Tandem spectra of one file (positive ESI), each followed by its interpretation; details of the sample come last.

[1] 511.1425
strong (>30%): 147.0435 [C9H7O2+] 511.1435 [C21H28NaO13+ (precursor)]
medium (5-30%): 148.0498 195.0873 [C7H15O6+] 235.1443 305.0329 [C7H13O13+] 323.0465 349.0882 [C15H18NaO8+] 493.1328 [C21H26NaO12+ loss of H2O] 494.1365
weak (<5%): 188.0918 203.0206 221.0297 [C7H9O8+] 277.0554 283.1682 295.0537 315.0519 [C7H16NaO12+] 350.0904 391.0903 [C15H19O12+] 441.1148
Interpretation: Likely O=C(C=Cc1ccc(O)cc1)OCC1OC(O)C(OC2OC(CO)C(O)C(O)C2O)C(O)C1O or a close isomer (C21H28O13, [M+Na]+). Class: Cinnamic acids and derivatives. It comes off at 176 s.
Candidates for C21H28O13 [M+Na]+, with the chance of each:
- O=C(C=Cc1ccc(O)cc1)OCC1OC(O)C(OC2OC(CO)C(O)C(O)C2O)C(O)C1O 0.18
- something else 0.82

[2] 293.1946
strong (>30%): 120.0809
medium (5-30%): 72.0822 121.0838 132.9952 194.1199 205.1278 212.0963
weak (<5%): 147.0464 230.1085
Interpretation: Fragments with one fitting formula: 120.0809 C8H10N+, 72.0822 C4H10N+. It comes off at 248 s.

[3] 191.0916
strong (>30%): 71.0133 [C3H3O2+] 99.0072 [C4H3O3+ loss of C4H12O2] 117.0538 [C5H9O3+ loss of C3H6O2] 127.0389 [C6H7O3+ loss of C2H8O2]
medium (5-30%): 89.0230 [C3H5O3+]
weak (<5%): 72.0179 73.0169 75.0443 [C3H7O2+] 99.0422 100.0108 128.0401 145.0508
Interpretation: Likely CCOC(=O)CC(O)C(=O)OCC (C8H14O5, [M+H]+). Class: Hydroxy acids and derivatives. It comes off at 206 s.
Candidates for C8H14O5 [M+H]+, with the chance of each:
- CCOC(=O)CC(O)C(=O)OCC 0.82
- something else 0.18

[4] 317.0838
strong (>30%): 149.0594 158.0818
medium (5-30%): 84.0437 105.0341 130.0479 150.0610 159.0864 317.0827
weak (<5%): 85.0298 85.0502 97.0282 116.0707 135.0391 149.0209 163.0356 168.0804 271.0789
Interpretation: Unassigned. It comes off at 62 s.

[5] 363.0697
strong (>30%): 135.0444 [C8H7O2+] 163.0389 [C9H7O3+] 201.0372 [C6H10NaO6+]
medium (5-30%): 117.0335 [C8H5O+] 136.0465 137.0587 145.0293 [C9H5O2+] 163.0781 164.0440 185.0205 [C9H6NaO3+] 237.0094 255.0171 363.0706 [C15H16NaO9+ (precursor)]
weak (<5%): 107.0488 135.0797 165.0437 203.0277 207.0199 218.9948
Interpretation: Ion formula probably C15H16NaO9+. It comes off at 233 s.
Candidates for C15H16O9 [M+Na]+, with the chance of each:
- CC(=O)OCC(OC(=O)C=Cc1ccc(O)c(O)c1)C(O)C(=O)O 0.13
- CCOC(C(=O)O)C(OC(=O)C=Cc1ccc(O)c(O)c1)C(=O)O 0.09
- CCOC(=O)C(OC(=O)C=Cc1ccc(O)c(O)c1)C(O)C(=O)O 0.05
- O=C(C=Cc1ccc(O)c(O)c1)OCC(O)C1OC(=O)C(O)C1O 0.04
- CCOC(=O)C(O)C(OC(=O)C=Cc1ccc(O)c(O)c1)C(=O)O 0.03
- something else 0.66

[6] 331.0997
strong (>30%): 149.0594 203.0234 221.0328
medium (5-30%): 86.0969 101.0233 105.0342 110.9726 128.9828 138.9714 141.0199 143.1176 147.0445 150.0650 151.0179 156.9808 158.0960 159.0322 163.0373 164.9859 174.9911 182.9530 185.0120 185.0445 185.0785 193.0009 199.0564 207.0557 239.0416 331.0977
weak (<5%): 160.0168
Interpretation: Mass differences fit C5H8O4 to 199.0564. Fragments with one fitting formula: 101.0233 C4H5O3+, 86.0969 C5H12N+. It comes off at 88 s.

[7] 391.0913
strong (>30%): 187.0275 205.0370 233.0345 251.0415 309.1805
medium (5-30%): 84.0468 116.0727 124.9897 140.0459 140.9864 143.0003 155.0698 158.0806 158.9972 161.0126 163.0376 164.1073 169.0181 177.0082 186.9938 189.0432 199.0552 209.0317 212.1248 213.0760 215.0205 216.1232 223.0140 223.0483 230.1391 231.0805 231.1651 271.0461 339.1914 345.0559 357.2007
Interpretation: Formula candidates: C13H19N4O8S+ (91% of fragment height). It comes off at 72 s.

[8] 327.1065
strong (>30%): 147.0438 [C9H7O2+]
medium (5-30%): 119.0491 [C8H7O+] 148.0468
weak (<5%): 291.0859
Interpretation: Likely Coumaroyl Hexoside, O=C(C=Cc1ccc(O)cc1)OC1OC(CO)C(O)C(O)C1O or a close isomer (C15H18O8, [M+H]+). It comes off at 146 s.
Candidates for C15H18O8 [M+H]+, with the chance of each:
- Coumaroyl Hexoside, O=C(C=Cc1ccc(O)cc1)OC1OC(CO)C(O)C(O)C1O 0.32
- O=C(O)C=Cc1ccc(OC2OC(CO)C(O)C(O)C2O)cc1 0.07
- O=C(C=Cc1ccccc1O)OC1OC(CO)C(O)C(O)C1O 0.04
- O=C(C=Cc1ccc(O)cc1)OCC1OC(O)C(O)C(O)C1O 0.03
- O=c1ccc2c(o1)CC(OC1OC(CO)C(O)C(O)C1O)C=C2 0.03
- something else 0.51

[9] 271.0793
strong (>30%): 225.0741 [C9H14NaO5+ loss of CH2O2] 271.0789 [C10H16NaO7+ (precursor)]
medium (5-30%): 111.0032 114.0375 120.0067 122.0028 134.0529 139.0017 142.0328 153.0508 [C6H10NaO3+] 158.9893 [C3H4NaO6+] 173.0107 179.0318 [C7H8NaO4+ loss of C3H8O3] 183.0268 [C6H8NaO5+ loss of C4H8O2] 197.0437 225.0354 [C8H10NaO6+ loss of C2H6O]
weak (<5%): 121.0231 135.0279 [C4H7O5+]
Interpretation: Ion C10H16NaO7+, likely [M+Na]+ of C10H16O7; structure open. Class: Carboxylic acids and derivatives. Another ion of the same compound would help confirm this. It comes off at 208 s.

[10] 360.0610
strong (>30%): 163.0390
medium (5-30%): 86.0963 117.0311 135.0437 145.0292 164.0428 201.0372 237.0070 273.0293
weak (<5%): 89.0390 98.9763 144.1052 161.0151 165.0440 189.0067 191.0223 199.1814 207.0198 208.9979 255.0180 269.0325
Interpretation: Fragments with one fitting formula: 86.0963 C5H12N+. It comes off at 233 s.

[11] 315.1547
strong (>30%): 105.0338 [C7H5O+] 149.0596 [C9H9O2+]
medium (5-30%): 84.0414 106.0416 130.0845 150.0619 158.0819
Interpretation: Ion formula probably C17H24NaO4+. It comes off at 230 s.
Candidates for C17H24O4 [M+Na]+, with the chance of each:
- 2-octanoyloxyethyl benzoate, CCCCCCCC(=O)OCCOC(=O)c1ccccc1 0.36
- 2-(2-ethylhexanoyloxy)ethyl benzoate, CCCCC(CC)C(=O)OCCOC(=O)c1ccccc1 0.05
- something else 0.59

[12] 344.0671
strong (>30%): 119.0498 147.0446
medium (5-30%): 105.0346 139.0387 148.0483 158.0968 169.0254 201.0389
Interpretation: Fragments with one fitting formula: 158.0968 C11H12N+. It comes off at 252 s.

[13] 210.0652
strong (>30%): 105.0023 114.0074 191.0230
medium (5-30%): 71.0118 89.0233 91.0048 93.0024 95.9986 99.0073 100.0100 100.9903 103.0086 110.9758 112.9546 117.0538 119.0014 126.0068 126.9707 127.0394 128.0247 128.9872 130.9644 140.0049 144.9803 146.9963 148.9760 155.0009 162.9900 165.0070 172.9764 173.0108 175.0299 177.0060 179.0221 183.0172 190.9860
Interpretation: Likely metal adduct ion. It comes off at 205 s.

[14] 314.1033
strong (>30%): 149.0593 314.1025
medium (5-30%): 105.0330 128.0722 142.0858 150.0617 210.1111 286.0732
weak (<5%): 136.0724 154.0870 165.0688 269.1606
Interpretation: Formula candidates: C17H16NO5+ (79% of fragment height). If right, neutral C17H15NO5, [M+H]+. If C17H16NO5+: fragment formulas: 286.0732 C15H12NO5+, 165.0688 C13H9+, 149.0593 C9H9O2+, 105.0330 C7H5O+. It comes off at 201 s.

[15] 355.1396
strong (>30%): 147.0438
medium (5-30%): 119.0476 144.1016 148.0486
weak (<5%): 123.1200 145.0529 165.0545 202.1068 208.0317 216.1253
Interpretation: Formula candidates: C18H19N4O4+ (88% of fragment height). It comes off at 242 s.

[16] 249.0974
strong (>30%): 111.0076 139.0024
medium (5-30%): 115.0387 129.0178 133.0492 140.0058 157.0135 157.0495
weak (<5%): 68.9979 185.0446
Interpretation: Ion C10H17O7+, likely [M+H]+ of C10H16O7; structure open. Much of the strong signal is not assigned to this ion. It comes off at 209 s.

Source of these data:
Source given for the study: food fermentation metagenome
Instrument: maXis
Preparation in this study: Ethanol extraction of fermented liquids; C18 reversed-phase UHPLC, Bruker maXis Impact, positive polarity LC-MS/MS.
Study design: Untargeted LC-MS/MS metabolomics of commercial and homemade fermented beverages and related liquid foods (beer, wine, kombucha, spirits, kefir and others) from the Global FoodOmics project. Samples differ by product type and there is no experimental intervention.
Sample: setting: beverage; material: Wine_table_red; method: C18 RP-UHPLC, positive mode, maXis Impact; extract: ethanol; food ontology: port, red
Dataset: GFOP - Food - Plate3 fermentedLQ
